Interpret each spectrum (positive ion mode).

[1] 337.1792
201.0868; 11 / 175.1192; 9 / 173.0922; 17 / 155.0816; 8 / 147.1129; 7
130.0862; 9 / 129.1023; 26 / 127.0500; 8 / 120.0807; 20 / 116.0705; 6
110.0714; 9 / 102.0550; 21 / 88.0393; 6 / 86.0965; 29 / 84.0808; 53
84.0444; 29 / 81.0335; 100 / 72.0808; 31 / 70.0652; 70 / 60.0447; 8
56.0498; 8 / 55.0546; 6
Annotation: Small ions: 173.0922 C7H13N2O3+, 147.1129 C6H15N2O2+, 130.0862 C6H12NO2+, 129.1023 C6H13N2O+, 127.0500 C5H7N2O2+, 120.0807 C8H10N+, 116.0705 C5H10NO2+, 110.0714 C5H8N3+, 102.0550 C4H8NO2+, 88.0393 C3H6NO2+, 86.0965 C5H12N+, 84.0808 C5H10N+, 84.0444 C4H6NO+, 81.0335 C5H5O+, 72.0808 C4H10N+, 70.0652 C4H8N+, 60.0447 C2H6NO+, 56.0498 C3H6N+, 55.0546 C4H7+. Possible markers: 120.0807 (phenylalanine immonium), 86.0965 (leucine or isoleucine immonium), 84.0808 (lysine or pipecolate immonium). Ranked ion formulas (unconfirmed): C14H29N2O5S+ (score 0.49, explains 93%). Observed at 0.6 min.

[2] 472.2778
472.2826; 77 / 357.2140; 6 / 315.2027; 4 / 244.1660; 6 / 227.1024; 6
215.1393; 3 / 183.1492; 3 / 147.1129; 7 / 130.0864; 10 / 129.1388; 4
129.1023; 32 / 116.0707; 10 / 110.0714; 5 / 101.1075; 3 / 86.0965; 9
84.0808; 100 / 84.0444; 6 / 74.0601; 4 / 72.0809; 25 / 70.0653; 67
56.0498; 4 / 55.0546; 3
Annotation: Small ions: 147.1129 C6H15N2O2+, 130.0864 C6H12NO2+, 129.1023 C6H13N2O+, 116.0707 C5H10NO2+, 86.0965 C5H12N+, 84.0808 C5H10N+, 84.0444 C4H6NO+, 72.0809 C4H10N+, 70.0653 C4H8N+. Possible markers: 84.0808 (lysine or pipecolate immonium), 70.0653 (proline immonium). Observed at 0.8 min.

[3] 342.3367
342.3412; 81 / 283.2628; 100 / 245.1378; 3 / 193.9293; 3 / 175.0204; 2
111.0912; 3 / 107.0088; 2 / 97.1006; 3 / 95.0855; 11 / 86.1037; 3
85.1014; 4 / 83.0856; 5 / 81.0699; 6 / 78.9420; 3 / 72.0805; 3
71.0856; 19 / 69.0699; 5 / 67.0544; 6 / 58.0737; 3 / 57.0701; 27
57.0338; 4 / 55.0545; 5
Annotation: Precursor loses C3H9N to 283.2628. Ranked ion formulas (unconfirmed): C21H44NO2+ (score 0.84, explains 78%). The first would be C21H43NO2 as [M+H]+. Under C21H44NO2+: assigned ions: 283.2628 C18H35O2+, 95.0855 C7H11+, 83.0856 C6H11+, 81.0699 C6H9+, 71.0856 C5H11+, 69.0699 C5H9+, 67.0544 C5H7+, 57.0701 C4H9+, 57.0338 C3H5O+, 55.0545 C4H7+. Observed at 5.5 min.

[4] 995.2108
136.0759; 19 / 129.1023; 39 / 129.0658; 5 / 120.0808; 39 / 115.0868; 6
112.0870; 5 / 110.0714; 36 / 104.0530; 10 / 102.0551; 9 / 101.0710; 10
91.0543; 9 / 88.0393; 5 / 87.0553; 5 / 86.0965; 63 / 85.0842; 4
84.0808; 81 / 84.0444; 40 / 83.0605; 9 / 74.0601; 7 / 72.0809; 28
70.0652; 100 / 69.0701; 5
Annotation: Small ions: 136.0759 C8H10NO+, 129.1023 C6H13N2O+, 120.0808 C8H10N+, 115.0868 C5H11N2O+, 112.0870 C5H10N3+, 110.0714 C5H8N3+, 102.0551 C4H8NO2+, 101.0710 C4H9N2O+, 91.0543 C7H7+, 88.0393 C3H6NO2+, 87.0553 C3H7N2O+, 86.0965 C5H12N+, 84.0808 C5H10N+, 84.0444 C4H6NO+, 83.0605 C4H7N2+, 74.0601 C3H8NO+, 72.0809 C4H10N+, 70.0652 C4H8N+. Possible markers: 136.0759 (tyrosine immonium), 120.0808 (phenylalanine immonium), 110.0714 (histidine immonium). Observed at 6.0 min.

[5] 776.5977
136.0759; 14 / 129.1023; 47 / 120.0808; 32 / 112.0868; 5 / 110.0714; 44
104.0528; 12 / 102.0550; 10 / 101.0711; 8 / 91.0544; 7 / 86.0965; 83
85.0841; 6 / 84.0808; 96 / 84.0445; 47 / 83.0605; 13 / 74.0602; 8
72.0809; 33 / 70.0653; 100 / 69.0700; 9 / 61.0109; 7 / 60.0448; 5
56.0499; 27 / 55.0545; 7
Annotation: Small ions: 136.0759 C8H10NO+, 129.1023 C6H13N2O+, 120.0808 C8H10N+, 112.0868 C5H10N3+, 110.0714 C5H8N3+, 102.0550 C4H8NO2+, 101.0711 C4H9N2O+, 91.0544 C7H7+, 86.0965 C5H12N+, 84.0808 C5H10N+, 84.0445 C4H6NO+, 83.0605 C4H7N2+, 74.0602 C3H8NO+, 72.0809 C4H10N+, 70.0653 C4H8N+, 69.0700 C5H9+, 60.0448 C2H6NO+, 56.0499 C3H6N+, 55.0545 C4H7+. Possible markers: 120.0808 (phenylalanine immonium), 110.0714 (histidine immonium), 86.0965 (leucine or isoleucine immonium). Observed at 6.0 min.

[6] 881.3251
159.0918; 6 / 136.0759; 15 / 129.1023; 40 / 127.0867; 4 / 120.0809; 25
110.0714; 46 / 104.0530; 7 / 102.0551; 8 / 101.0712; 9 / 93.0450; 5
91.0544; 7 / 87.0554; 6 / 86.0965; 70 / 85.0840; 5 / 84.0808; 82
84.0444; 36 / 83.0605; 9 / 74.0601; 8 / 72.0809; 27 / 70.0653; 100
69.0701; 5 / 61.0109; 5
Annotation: Small ions: 159.0918 C10H11N2+, 136.0759 C8H10NO+, 129.1023 C6H13N2O+, 120.0809 C8H10N+, 110.0714 C5H8N3+, 102.0551 C4H8NO2+, 101.0712 C4H9N2O+, 91.0544 C7H7+, 87.0554 C3H7N2O+, 86.0965 C5H12N+, 84.0808 C5H10N+, 84.0444 C4H6NO+, 83.0605 C4H7N2+, 74.0601 C3H8NO+, 72.0809 C4H10N+, 70.0653 C4H8N+. Possible markers: 136.0759 (tyrosine immonium), 120.0809 (phenylalanine immonium), 110.0714 (histidine immonium). Observed at 6.0 min.

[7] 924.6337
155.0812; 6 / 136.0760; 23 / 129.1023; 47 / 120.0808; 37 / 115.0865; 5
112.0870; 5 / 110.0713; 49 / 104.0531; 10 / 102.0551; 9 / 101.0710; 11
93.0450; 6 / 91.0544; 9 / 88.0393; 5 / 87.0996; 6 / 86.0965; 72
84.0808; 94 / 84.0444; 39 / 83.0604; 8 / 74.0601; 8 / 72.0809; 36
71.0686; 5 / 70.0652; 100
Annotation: Small ions: 136.0760 C8H10NO+, 129.1023 C6H13N2O+, 120.0808 C8H10N+, 115.0865 C5H11N2O+, 112.0870 C5H10N3+, 110.0713 C5H8N3+, 102.0551 C4H8NO2+, 101.0710 C4H9N2O+, 93.0450 C5H5N2+, 91.0544 C7H7+, 88.0393 C3H6NO2+, 86.0965 C5H12N+, 84.0808 C5H10N+, 84.0444 C4H6NO+, 83.0604 C4H7N2+, 74.0601 C3H8NO+, 72.0809 C4H10N+, 70.0652 C4H8N+. Possible markers: 136.0760 (tyrosine immonium), 120.0808 (phenylalanine immonium), 110.0713 (histidine immonium). Observed at 6.0 min.

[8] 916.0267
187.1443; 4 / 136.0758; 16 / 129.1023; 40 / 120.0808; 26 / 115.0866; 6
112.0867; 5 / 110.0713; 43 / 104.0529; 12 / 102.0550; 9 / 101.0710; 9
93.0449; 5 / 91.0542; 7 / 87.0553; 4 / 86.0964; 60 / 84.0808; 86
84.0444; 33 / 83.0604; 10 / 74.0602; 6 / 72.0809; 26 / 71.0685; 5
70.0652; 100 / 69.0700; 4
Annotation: Small ions: 136.0758 C8H10NO+, 129.1023 C6H13N2O+, 120.0808 C8H10N+, 115.0866 C5H11N2O+, 110.0713 C5H8N3+, 102.0550 C4H8NO2+, 101.0710 C4H9N2O+, 91.0542 C7H7+, 86.0964 C5H12N+, 84.0808 C5H10N+, 84.0444 C4H6NO+, 83.0604 C4H7N2+, 74.0602 C3H8NO+, 72.0809 C4H10N+, 70.0652 C4H8N+. Possible markers: 136.0758 (tyrosine immonium), 120.0808 (phenylalanine immonium), 110.0713 (histidine immonium). Observed at 6.1 min.

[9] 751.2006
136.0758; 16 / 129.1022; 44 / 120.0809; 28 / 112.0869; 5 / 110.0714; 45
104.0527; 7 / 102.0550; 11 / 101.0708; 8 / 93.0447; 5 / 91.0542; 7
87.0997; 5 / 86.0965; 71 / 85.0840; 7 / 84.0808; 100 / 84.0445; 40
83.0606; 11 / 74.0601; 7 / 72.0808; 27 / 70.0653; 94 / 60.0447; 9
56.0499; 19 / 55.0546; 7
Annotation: Small ions: 136.0758 C8H10NO+, 129.1022 C6H13N2O+, 120.0809 C8H10N+, 112.0869 C5H10N3+, 110.0714 C5H8N3+, 102.0550 C4H8NO2+, 101.0708 C4H9N2O+, 93.0447 C5H5N2+, 91.0542 C7H7+, 86.0965 C5H12N+, 84.0808 C5H10N+, 84.0445 C4H6NO+, 83.0606 C4H7N2+, 74.0601 C3H8NO+, 72.0808 C4H10N+, 70.0653 C4H8N+, 60.0447 C2H6NO+, 56.0499 C3H6N+, 55.0546 C4H7+. Possible markers: 136.0758 (tyrosine immonium), 120.0809 (phenylalanine immonium), 110.0714 (histidine immonium). Observed at 6.1 min.

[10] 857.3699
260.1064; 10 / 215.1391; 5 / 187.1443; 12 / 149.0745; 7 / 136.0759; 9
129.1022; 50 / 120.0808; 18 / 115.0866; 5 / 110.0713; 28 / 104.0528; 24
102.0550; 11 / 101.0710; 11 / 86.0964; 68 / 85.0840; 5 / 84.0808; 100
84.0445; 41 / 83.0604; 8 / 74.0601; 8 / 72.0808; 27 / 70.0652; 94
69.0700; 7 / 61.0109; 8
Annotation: Small ions: 136.0759 C8H10NO+, 129.1022 C6H13N2O+, 120.0808 C8H10N+, 115.0866 C5H11N2O+, 110.0713 C5H8N3+, 102.0550 C4H8NO2+, 101.0710 C4H9N2O+, 86.0964 C5H12N+, 84.0808 C5H10N+, 84.0445 C4H6NO+, 83.0604 C4H7N2+, 74.0601 C3H8NO+, 72.0808 C4H10N+, 70.0652 C4H8N+, 69.0700 C5H9+. Possible markers: 120.0808 (phenylalanine immonium), 110.0713 (histidine immonium), 86.0964 (leucine or isoleucine immonium). Observed at 6.2 min.

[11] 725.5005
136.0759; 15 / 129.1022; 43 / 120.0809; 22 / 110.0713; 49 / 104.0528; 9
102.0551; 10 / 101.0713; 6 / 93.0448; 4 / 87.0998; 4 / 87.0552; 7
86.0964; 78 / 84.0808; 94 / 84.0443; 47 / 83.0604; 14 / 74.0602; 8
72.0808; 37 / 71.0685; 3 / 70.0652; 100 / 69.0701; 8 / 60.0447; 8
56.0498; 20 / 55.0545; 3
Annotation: Small ions: 136.0759 C8H10NO+, 129.1022 C6H13N2O+, 120.0809 C8H10N+, 110.0713 C5H8N3+, 102.0551 C4H8NO2+, 101.0713 C4H9N2O+, 87.0552 C3H7N2O+, 86.0964 C5H12N+, 84.0808 C5H10N+, 84.0443 C4H6NO+, 83.0604 C4H7N2+, 74.0602 C3H8NO+, 72.0808 C4H10N+, 70.0652 C4H8N+, 69.0701 C5H9+, 60.0447 C2H6NO+, 56.0498 C3H6N+. Possible markers: 136.0759 (tyrosine immonium), 120.0809 (phenylalanine immonium), 110.0713 (histidine immonium). Observed at 6.2 min.

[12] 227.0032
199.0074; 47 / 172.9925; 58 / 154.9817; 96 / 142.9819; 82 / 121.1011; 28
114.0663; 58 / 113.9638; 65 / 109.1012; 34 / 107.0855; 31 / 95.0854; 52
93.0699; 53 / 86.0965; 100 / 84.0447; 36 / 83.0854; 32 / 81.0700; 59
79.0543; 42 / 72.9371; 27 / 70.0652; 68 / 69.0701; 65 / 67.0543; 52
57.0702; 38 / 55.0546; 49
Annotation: Precursor loses CO to 199.0074. Observed at 6.6 min.

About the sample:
Organism: Mus musculus
Acquired on: Q Exactive
Preparation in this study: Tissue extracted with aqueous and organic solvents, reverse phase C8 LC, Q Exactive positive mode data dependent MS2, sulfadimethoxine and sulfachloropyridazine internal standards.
Run details: material: small intestine tissue; distance from anus: 35 cm; time: 89 days post infection; method: C8 reverse phase, positive mode, Q Exactive ddMS2; health: Chagas disease; treatment: Trypanosoma cruzi infection; setting: jejunum
Dataset: Mice GIMap Small-Intestine Positive
